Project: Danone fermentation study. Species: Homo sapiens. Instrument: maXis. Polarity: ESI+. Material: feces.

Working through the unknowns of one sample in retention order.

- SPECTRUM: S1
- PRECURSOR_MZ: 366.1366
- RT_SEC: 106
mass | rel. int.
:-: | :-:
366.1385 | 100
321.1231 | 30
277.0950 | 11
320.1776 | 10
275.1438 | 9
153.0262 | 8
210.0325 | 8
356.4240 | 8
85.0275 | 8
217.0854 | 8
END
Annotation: Low-mass fragments fit 85.0275 C4H5O2+.

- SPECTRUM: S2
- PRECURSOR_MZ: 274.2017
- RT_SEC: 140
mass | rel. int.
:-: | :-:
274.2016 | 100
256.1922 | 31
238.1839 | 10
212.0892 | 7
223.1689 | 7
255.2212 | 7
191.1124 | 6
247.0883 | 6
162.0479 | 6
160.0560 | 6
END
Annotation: No annotation.

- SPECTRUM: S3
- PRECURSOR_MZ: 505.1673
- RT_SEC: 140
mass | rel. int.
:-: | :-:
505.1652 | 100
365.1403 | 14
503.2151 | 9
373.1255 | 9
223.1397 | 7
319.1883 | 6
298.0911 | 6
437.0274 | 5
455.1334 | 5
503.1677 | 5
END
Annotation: Precursor loses C5H8O4 to 373.1255.

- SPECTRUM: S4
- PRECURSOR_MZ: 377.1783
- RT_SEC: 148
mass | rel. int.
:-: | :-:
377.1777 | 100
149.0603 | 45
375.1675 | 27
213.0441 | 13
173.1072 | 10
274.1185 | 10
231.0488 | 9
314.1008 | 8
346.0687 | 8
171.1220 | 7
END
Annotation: Low-mass fragments fit 173.1072 C11H13N2+.

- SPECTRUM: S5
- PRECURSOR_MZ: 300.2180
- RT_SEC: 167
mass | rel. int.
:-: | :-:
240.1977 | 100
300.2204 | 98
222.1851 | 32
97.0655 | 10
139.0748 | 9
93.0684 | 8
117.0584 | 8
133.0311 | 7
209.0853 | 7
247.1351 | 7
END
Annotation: Precursor loses C2H4O2 to 240.1977. Low-mass fragments fit 97.0655 C6H9O+.

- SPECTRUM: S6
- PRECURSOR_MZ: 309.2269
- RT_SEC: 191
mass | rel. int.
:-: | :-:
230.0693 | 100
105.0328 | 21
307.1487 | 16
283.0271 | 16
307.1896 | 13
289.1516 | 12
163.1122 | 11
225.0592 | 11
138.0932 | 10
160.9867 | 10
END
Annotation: Low-mass fragments fit 163.1122 C11H15O+.

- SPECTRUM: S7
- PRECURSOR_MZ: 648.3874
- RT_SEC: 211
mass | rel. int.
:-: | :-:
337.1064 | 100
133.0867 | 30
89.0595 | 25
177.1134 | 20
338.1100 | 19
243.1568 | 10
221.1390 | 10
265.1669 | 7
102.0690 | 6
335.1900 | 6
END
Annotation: Low-mass fragments fit 133.0867 C6H13O3+, 89.0595 C4H9O2+. Often a marker: 133.0867 (polyethylene glycol unit), 89.0595 (polyethylene glycol unit); isomers are possible.

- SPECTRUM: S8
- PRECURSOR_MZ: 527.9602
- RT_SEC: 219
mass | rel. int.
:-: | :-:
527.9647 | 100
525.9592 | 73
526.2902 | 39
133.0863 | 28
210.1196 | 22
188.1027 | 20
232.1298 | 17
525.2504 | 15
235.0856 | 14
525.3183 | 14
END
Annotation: Low-mass fragments fit 133.0863 C6H13O3+. Often a marker: 133.0863 (polyethylene glycol unit); isomers are possible.

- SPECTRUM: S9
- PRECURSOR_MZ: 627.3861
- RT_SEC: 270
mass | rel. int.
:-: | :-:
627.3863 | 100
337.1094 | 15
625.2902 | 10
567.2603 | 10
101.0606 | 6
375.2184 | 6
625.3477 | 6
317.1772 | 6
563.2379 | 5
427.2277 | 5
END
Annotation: Ion formula probably C35H56NaO8+. A better scan would help confirm this.

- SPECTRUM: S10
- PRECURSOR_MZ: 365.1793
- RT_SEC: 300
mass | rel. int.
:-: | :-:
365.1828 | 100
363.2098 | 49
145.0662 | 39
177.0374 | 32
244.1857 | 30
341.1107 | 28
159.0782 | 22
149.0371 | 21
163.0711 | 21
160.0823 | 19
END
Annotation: Unknown.

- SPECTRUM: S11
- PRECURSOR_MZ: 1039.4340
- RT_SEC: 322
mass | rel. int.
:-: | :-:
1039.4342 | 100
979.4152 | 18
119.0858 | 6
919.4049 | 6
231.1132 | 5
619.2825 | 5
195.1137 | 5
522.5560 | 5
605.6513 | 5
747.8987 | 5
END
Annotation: Precursor loses C2H4O2 to 979.4152. Low-mass fragments fit 119.0858 C9H11+.

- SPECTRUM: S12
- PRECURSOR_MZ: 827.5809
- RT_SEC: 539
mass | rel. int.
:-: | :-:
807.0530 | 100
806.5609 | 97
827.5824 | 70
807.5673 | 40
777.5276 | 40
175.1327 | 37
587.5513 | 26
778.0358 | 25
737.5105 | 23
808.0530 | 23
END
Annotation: Unknown.
